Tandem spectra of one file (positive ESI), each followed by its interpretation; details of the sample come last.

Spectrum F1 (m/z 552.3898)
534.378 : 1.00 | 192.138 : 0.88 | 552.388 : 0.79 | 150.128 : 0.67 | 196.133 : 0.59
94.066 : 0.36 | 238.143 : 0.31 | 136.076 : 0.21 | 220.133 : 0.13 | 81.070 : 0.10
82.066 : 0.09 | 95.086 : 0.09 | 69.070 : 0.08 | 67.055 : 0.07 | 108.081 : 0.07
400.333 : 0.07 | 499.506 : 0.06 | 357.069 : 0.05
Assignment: Fragments with one fitting formula: 136.076 C8H10NO+, 108.081 C7H10N+, 95.086 C7H11+, 94.066 C6H8N+, 81.070 C6H9+, 69.070 C5H9+. Often a marker: 136.076 (tyrosine immonium); isomers are possible. Elutes at 4.9 min.

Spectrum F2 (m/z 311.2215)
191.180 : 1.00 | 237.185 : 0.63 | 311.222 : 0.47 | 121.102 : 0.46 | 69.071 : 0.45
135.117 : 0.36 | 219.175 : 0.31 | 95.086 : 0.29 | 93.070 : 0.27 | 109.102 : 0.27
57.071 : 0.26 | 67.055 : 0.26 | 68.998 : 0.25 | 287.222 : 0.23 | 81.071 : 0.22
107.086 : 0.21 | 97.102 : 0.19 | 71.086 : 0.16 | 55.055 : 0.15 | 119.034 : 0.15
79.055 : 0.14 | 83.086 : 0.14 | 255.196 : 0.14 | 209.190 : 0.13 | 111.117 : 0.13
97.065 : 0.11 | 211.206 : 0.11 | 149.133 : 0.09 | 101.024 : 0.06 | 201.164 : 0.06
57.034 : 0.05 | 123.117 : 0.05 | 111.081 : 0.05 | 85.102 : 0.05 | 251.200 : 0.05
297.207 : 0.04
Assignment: Fragments with one fitting formula: 149.133 C11H17+, 135.117 C10H15+, 123.117 C9H15+, 121.102 C9H13+, 119.034 C4H7O4+, 111.117 C8H15+, 111.081 C7H11O+, 109.102 C8H13+, 107.086 C8H11+, 101.024 C4H5O3+, 97.102 C7H13+, 97.065 C6H9O+, 95.086 C7H11+, 93.070 C7H9+, 85.102 C6H13+, 79.055 C6H7+. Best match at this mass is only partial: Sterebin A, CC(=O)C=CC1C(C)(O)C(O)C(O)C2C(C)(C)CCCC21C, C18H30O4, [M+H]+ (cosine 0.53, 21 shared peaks). Elutes at 4.7 min.

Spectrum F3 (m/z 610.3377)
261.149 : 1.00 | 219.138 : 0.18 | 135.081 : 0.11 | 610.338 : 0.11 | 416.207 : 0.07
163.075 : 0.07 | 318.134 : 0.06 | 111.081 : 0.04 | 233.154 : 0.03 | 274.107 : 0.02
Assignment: Fragments with one fitting formula: 135.081 C9H11O+. Elutes at 5.1 min.

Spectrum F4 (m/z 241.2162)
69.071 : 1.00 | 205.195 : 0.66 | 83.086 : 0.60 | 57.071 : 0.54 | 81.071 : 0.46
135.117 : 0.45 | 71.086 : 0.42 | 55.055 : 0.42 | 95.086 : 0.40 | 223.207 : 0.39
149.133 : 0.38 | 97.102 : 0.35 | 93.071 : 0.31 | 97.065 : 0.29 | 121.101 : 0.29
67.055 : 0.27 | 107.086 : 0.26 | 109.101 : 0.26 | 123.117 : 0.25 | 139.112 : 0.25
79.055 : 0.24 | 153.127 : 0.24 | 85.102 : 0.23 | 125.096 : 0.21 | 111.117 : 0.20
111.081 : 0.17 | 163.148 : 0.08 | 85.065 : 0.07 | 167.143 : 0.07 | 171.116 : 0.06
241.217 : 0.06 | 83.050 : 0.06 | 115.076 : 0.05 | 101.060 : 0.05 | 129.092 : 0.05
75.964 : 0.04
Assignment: Fragments with one fitting formula: 167.143 C11H19O+, 125.096 C8H13O+, 123.117 C9H15+, 115.076 C6H11O2+, 111.117 C8H15+, 111.081 C7H11O+, 109.101 C8H13+, 101.060 C5H9O2+, 97.102 C7H13+, 97.065 C6H9O+, 95.086 C7H11+, 85.102 C6H13+, 85.065 C5H9O+, 83.050 C5H7O+. Elutes at 4.5 min.

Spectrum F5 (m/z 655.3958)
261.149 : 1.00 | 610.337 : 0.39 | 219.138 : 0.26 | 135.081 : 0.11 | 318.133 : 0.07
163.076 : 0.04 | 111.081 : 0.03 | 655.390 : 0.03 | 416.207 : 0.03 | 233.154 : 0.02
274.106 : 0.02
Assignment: Fragments with one fitting formula: 135.081 C9H11O+. Elutes at 5.1 min.

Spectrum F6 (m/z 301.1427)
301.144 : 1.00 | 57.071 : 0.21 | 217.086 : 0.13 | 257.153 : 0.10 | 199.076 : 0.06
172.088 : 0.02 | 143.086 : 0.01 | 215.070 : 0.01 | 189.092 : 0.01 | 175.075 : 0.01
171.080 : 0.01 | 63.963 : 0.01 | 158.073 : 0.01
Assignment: Fragments with one fitting formula: 143.086 C11H11+. Elutes at 5.4 min.

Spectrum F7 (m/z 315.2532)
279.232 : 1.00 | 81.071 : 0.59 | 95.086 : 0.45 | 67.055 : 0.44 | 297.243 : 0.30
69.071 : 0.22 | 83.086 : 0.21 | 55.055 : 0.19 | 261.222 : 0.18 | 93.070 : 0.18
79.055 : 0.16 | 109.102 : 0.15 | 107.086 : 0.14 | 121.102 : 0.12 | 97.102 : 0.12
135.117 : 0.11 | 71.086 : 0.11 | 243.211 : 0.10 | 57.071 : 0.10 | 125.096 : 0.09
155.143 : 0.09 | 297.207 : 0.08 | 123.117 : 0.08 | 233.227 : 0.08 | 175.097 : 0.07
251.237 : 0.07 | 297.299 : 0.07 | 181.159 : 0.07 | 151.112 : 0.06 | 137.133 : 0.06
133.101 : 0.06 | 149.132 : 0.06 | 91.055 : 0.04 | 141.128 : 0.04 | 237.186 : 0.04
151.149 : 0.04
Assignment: Fragments with one fitting formula: 155.143 C10H19O+, 137.133 C10H17+, 125.096 C8H13O+, 123.117 C9H15+, 109.102 C8H13+, 107.086 C8H11+, 95.086 C7H11+, 93.070 C7H9+, 83.086 C6H11+. Elutes at 4.5 min.

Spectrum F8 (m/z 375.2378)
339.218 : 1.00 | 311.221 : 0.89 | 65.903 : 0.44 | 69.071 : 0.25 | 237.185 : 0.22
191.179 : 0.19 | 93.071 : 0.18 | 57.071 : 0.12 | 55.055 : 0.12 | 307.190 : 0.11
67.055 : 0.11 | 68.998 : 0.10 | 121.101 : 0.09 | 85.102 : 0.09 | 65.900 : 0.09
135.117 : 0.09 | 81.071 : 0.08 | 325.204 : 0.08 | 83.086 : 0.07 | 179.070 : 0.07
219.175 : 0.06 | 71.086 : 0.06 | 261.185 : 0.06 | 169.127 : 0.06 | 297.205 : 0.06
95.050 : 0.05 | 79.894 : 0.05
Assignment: Fragments with one fitting formula: 135.117 C10H15+, 121.101 C9H13+, 85.102 C6H13+. Elutes at 4.7 min.

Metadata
Sample origin: Nigrospora oryzae
Instrument: Q Exactive Plus
Preparation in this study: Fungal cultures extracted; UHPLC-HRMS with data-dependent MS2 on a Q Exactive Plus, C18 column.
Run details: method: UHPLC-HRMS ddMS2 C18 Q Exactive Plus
Title: environmental fungi dataset 01
